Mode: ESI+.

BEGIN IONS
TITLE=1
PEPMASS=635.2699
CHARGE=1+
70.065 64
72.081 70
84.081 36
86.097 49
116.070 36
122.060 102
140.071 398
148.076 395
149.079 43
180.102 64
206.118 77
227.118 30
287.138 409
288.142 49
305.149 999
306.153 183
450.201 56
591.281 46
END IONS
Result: Ion C33H39N4O9+, likely [M+H]+ of C33H38N4O9; structure open. This scan alone may not settle the call. Estimated probability 0.84. Eluted at 172 s.
Fragment ions: m/z 70.065 C4H8N+; m/z 72.081 C4H10N+; m/z 86.097 C5H12N+; m/z 122.060 C7H8NO+; m/z 140.071 C7H10NO2+; m/z 148.076 C9H10NO+; m/z 180.102 C10H14NO2+; m/z 206.118 C12H16NO2+; m/z 287.138 C16H19N2O3+; m/z 305.149 C16H21N2O4+; m/z 450.201 C25H28N3O5+; m/z 591.281 C32H39N4O7+ (loss of CO2)

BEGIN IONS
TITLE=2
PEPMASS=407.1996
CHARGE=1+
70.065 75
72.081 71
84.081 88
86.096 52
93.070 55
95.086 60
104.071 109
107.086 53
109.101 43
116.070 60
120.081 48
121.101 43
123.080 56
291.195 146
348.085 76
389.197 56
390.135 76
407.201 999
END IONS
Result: Small ions: 120.081 C8H10N+, 116.070 C5H10NO2+, 109.101 C8H13+, 107.086 C8H11+, 104.071 C4H10NO2+, 95.086 C7H11+, 93.070 C7H9+, 86.096 C5H12N+, 84.081 C5H10N+, 72.081 C4H10N+, 70.065 C4H8N+. Commonly read as 120.081 (phenylalanine immonium), 86.096 (leucine or isoleucine immonium), 84.081 (lysine or pipecolate immonium), though other structures fit. Tentative formulas, best first: C21H31N2O4S+, score 0.11. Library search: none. Eluted at 172 s.

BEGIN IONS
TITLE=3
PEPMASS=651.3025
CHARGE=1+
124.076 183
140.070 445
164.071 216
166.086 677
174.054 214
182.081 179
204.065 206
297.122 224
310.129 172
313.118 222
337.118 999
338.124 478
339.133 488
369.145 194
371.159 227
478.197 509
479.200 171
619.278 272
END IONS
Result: Ion C34H43N4O9+, likely [M+H]+ of C34H42N4O9; structure open. Estimated probability 0.88. Eluted at 172 s.
Fragment ions: m/z 124.076 C7H10NO+; m/z 140.070 C7H10NO2+; m/z 164.071 C9H10NO2+; m/z 166.086 C9H12NO2+; m/z 174.054 C10H8NO2+; m/z 182.081 C9H12NO3+; m/z 204.065 C11H10NO3+; m/z 297.122 C17H17N2O3+; m/z 310.129 C15H20NO6+; m/z 313.118 C17H17N2O4+; m/z 337.118 C19H17N2O4+; m/z 339.133 C19H19N2O4+; m/z 369.145 C20H21N2O5+; m/z 371.159 C20H23N2O5+; m/z 478.197 C26H28N3O6+; m/z 619.278 C33H39N4O8+ (loss of CH4O)

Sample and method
Organism or sample type: Mus musculus
Mass spectrometer: Q Exactive
Preparation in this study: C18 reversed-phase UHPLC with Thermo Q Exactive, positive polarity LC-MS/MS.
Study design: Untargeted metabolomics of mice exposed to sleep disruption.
Treatment: sleep disruption (group not specified)
Method: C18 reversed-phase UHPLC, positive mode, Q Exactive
Strain: C57BL/6N
Data set: ONR MouseStudy
MassIVE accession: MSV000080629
